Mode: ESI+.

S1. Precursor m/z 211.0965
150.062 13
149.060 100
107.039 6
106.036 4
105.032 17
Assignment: Likely 2-(2-Hydroxyethoxy)ethyl benzoate, O=C(OCCOCCO)c1ccccc1 (C11H14O4, [M+H]+). A better scan would help confirm this. Confidence 0.77. Eluted at 196 s.
Fragment ions: m/z 149.060 C9H9O2+ (*CCOC(=O)c1ccccc1)
Ranked candidates for C11H14O4 [M+H]+: 2-(2-Hydroxyethoxy)ethyl benzoate, O=C(OCCOCCO)c1ccccc1, p=77%; not listed, p=23%

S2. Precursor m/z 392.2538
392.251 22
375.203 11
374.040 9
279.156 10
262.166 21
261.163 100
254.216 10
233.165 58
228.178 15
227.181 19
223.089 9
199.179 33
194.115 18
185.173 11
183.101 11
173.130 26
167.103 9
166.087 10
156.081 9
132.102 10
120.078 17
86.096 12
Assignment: [M+H]+ of C21H33N3O4; a weak lead is Phe-Ile-Leu, CCC(C)C(NC(=O)C(N)Cc1ccccc1)C(=O)NC(CC(C)C)C(=O)O or something close to it. Confidence 0.51. Eluted at 198 s.
Fragment ions: m/z 86.096 C5H12N+; m/z 120.078 C3H10N3O2+; m/z 132.102 C6H14NO2+; m/z 156.081 C11H10N+; m/z 166.087 C9H12NO2+; m/z 167.103 C5H15N2O4+; m/z 183.101 C10H15O3+; m/z 199.179 C11H23N2O+; m/z 227.181 C17H23+; m/z 233.165 C14H21N2O+; m/z 261.163 C20H21+; m/z 392.251 precursor
Ranked candidates for C21H33N3O4 [M+H]+: Phe-Leu-Leu, CC(C)CC(NC(=O)C(CC(C)C)NC(=O)C(N)Cc1ccccc1)C(=O)O, p=7%; Phe-Leu-Ile, CCC(C)C(NC(=O)C(CC(C)C)NC(=O)C(N)Cc1ccccc1)C(=O)O, p=6%; Leu-Phe-Leu, CC(C)CC(N)C(=O)NC(Cc1ccccc1)C(=O)NC(CC(C)C)C(=O)O, p=4%; Phe-Ile-Leu, CCC(C)C(NC(=O)C(N)Cc1ccccc1)C(=O)NC(CC(C)C)C(=O)O, p=3%; not listed, p=80%

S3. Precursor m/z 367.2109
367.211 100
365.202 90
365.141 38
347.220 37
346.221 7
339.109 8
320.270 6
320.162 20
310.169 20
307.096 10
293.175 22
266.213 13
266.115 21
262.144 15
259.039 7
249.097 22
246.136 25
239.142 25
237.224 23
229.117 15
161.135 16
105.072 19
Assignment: Tentative composition C18H32NaO6+. A better scan would help confirm this. Much of the strong signal is not assigned to this ion. Eluted at 211 s.

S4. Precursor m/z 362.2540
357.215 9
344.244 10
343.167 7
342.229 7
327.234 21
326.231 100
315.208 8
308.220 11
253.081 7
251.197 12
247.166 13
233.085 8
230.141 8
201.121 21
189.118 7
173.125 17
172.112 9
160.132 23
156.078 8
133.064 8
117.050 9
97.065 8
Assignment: Ion C18H36NO6+, likely [M+H]+ of C18H35NO6; structure open. Likely class: Carboxylic acids and derivatives. A better scan would help confirm this. Confidence 0.92. Eluted at 201 s.
Fragment ions: m/z 97.065 C6H9O+; m/z 133.064 C9H9O+; m/z 172.112 C12H14N+; m/z 308.220 C18H30NO3+ loss of 3 H2O; m/z 326.231 C18H32NO4+ loss of 2 H2O; m/z 344.244 C18H34NO5+ loss of H2O
Ranked candidates for C18H35NO6 [M+H]+: O=C(O)CNC(=O)CCCCCCCC(O)C(O)CCCCCCO (in silico), p=17%; not listed, p=83%

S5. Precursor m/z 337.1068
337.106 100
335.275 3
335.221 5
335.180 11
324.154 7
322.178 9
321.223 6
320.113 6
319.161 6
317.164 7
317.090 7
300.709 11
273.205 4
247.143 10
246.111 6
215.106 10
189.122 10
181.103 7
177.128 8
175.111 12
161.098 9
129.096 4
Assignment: Tentative composition C18H18NaO5+. This ion alone may not settle the call. Eluted at 203 s.

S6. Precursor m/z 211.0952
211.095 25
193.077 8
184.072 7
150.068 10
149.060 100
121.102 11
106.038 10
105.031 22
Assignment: Likely 2-(2-Hydroxyethoxy)ethyl benzoate, O=C(OCCOCCO)c1ccccc1 (C11H14O4, [M+H]+). Likely class: Benzene and substituted derivatives. Confidence 0.74. Eluted at 195 s.
Fragment ions: m/z 121.102 C9H13+ loss of C2H2O4; m/z 149.060 C9H9O2+ (*CCOC(=O)c1ccccc1); m/z 211.095 precursor
Ranked candidates for C11H14O4 [M+H]+: 2-(2-Hydroxyethoxy)ethyl benzoate, O=C(OCCOCCO)c1ccccc1, p=74%; not listed, p=26%

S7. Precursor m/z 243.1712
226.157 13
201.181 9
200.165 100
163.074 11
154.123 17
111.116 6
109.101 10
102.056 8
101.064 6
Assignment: Tentative composition C12H23N2O3+. A better scan would help confirm this. Confidence 0.72. Eluted at 214 s.
Fragment ions: m/z 102.056 C4H8NO2+; m/z 109.101 C8H13+; m/z 111.116 C8H15+; m/z 154.123 C9H16NO+ loss of C3H7NO2; m/z 200.165 C11H22NO2+ loss of HNCO

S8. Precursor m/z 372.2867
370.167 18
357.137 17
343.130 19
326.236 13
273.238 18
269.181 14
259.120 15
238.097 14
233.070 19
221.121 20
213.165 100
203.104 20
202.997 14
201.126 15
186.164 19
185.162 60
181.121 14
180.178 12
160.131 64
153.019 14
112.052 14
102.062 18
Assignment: Tentative composition C19H38N3O4+. A better scan would help confirm this. Much of the strong signal is not assigned to this ion. Eluted at 222 s.

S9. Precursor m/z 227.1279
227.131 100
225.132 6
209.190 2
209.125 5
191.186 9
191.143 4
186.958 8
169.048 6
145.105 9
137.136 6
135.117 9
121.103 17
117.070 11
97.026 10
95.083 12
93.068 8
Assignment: Small ions: 135.117 C10H15+. No confident formula. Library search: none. Eluted at 220 s.

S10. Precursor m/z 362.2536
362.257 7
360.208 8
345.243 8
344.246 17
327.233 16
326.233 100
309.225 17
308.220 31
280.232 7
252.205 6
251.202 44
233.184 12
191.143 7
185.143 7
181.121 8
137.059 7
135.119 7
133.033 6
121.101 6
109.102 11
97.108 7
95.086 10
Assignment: Ion C18H36NO6+, likely [M+H]+ of C18H35NO6; structure open. Likely class: Carboxylic acids and derivatives. A better scan would help confirm this. Confidence 0.92. Eluted at 194 s.
Fragment ions: m/z 95.086 C7H11+; m/z 109.102 C8H13+; m/z 121.101 C9H13+; m/z 137.059 C8H9O2+; m/z 181.121 C11H17O2+; m/z 191.143 C13H19O+; m/z 308.220 C18H30NO3+ loss of 3 H2O; m/z 309.225 C15H33O6+ loss of C3H3N; m/z 326.233 C18H32NO4+ loss of 2 H2O; m/z 362.257 precursor
Ranked candidates for C18H35NO6 [M+H]+: O=C(O)CNC(=O)CCCCCCCC(O)C(O)CCCCCCO (in silico), p=17%; not listed, p=83%

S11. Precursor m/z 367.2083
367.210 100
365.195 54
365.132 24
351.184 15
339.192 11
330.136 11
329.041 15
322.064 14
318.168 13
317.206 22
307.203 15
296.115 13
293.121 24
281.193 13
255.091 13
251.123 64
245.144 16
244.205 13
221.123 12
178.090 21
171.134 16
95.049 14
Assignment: Tentative composition C18H32NaO6+. Eluted at 205 s.

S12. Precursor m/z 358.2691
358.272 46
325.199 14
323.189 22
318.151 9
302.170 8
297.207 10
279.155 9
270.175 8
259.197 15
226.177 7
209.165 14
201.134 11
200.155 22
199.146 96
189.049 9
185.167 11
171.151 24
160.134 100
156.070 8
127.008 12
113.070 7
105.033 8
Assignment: Tentative composition C18H36N3O4+. Eluted at 207 s.

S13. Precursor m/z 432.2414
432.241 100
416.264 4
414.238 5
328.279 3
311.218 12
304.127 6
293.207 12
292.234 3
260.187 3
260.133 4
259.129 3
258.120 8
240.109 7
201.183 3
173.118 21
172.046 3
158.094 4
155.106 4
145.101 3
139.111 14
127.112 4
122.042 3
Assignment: Small ions: 145.101 C11H13+. No confident formula. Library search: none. Eluted at 225 s.

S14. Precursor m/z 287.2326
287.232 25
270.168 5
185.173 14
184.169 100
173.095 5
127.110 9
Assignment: Tentative composition C15H31N2O3+. Likely class: Carboxylic acids and derivatives. Confidence 0.79. Eluted at 196 s.
Fragment ions: m/z 127.110 C8H15O+; m/z 184.169 C11H22NO+; m/z 287.232 precursor
Ranked candidates for C15H30N2O3 [M+H]+: carboxymethyl-dimethyl-[3-(octanoylamino)propyl]azanium, CCCCCCCC(=O)NCCC[N+](C)(C)CC(=O)[O-], p=46%; not listed, p=54%

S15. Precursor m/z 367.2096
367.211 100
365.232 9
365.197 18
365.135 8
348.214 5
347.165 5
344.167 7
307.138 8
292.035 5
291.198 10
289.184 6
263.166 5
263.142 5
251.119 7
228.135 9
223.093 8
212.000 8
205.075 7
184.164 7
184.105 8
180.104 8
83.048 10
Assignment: Tentative composition C18H32NaO6+. A better scan would help confirm this. Eluted at 206 s.

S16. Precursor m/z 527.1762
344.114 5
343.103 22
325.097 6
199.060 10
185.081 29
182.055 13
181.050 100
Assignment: [M+H]+ of C24H30O13; a weak lead is COc1cc(C(=O)OCC2OC(Oc3cc(OC)c(OC)c(OC)c3)C(O)C(O)C2O)cc(OC)c1O or something close to it. Confidence 0.53. Eluted at 196 s.
Fragment ions: m/z 181.050 C9H9O4+; m/z 185.081 C9H13O4+; m/z 199.060 C9H11O5+; m/z 343.103 C15H19O9+
Ranked candidates for C24H30O13 [M+H]+: COc1cc(C(=O)OCC2OC(Oc3cc(OC)c(OC)c(OC)c3)C(O)C(O)C2O)cc(OC)c1O, p=12%; COc1cc(OC)c(OC2OC(COC(=O)c3cc(OC)c(O)c(OC)c3)C(O)C(O)C2O)c(OC)c1 (in silico), p=4%; not listed, p=84%

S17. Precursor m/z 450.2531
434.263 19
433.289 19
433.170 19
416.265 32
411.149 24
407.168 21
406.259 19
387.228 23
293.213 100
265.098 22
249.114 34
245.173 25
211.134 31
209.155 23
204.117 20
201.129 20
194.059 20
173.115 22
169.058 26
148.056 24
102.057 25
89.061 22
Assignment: Losses from the precursor: H2S to 416.265. Small ions: 89.061 C4H9O2+. Possible markers: 89.061 (polyethylene glycol unit). No confident formula. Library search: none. Eluted at 220 s.

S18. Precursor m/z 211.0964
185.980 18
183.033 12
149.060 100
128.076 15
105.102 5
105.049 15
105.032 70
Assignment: [M+H]+ of C11H14O4; best candidate, uncertain: 2-(2-Hydroxyethoxy)ethyl benzoate, O=C(OCCOCCO)c1ccccc1. Likely class: Benzene and substituted derivatives. Confidence 0.65. Eluted at 198 s.
Fragment ions: m/z 105.032 C7H5O+; m/z 149.060 C9H9O2+ loss of C2H6O2
Ranked candidates for C11H14O4 [M+H]+: 2-(2-Hydroxyethoxy)ethyl benzoate, O=C(OCCOCCO)c1ccccc1, p=65%; 2-(methoxymethoxy)ethyl benzoate, COCOCCOC(=O)c1ccccc1, p=5%; not listed, p=30%

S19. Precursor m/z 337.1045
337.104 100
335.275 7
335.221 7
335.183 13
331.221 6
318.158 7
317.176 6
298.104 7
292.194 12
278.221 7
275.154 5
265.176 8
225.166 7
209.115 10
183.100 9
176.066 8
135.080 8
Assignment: Tentative composition C18H18NaO5+. This ion alone may not settle the call. Eluted at 204 s.

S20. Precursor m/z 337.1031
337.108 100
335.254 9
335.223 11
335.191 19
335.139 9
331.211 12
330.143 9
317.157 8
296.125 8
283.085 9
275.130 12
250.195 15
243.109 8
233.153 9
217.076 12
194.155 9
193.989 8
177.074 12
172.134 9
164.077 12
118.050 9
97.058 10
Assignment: Small ions: 118.050 C4H8NO3+. No confident formula. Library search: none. Eluted at 207 s.

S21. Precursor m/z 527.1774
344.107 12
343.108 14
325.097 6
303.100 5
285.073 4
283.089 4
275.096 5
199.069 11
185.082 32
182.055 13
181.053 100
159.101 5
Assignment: Ion formula C24H31O13+; adduct and structure open. A better scan would help confirm this. Much of the strong signal is not assigned to this ion. Eluted at 193 s.

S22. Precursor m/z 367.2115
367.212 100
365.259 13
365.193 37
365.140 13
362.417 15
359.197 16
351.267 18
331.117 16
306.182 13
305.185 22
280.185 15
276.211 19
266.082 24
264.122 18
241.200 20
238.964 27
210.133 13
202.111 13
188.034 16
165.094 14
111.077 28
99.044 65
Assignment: Tentative composition C20H31O6+. A better scan would help confirm this. Eluted at 219 s.

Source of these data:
Organism or sample type: Homo sapiens
Instrument: maXis
Study design: Skin swabs from the faces of 6 volunteers were profiled by MS/MS before and during daily use of a facial cleanser. Samples came from several face locations at a washout baseline and at several times after first use and after 2 weeks of use. The design tests how the cleanser changes the skin chemistry over time.
Preparation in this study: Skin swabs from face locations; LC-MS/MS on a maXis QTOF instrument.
Treatment: Colgate facial cleanser
Time: day 14, 0 hours after use
Material: facial skin swab
Title: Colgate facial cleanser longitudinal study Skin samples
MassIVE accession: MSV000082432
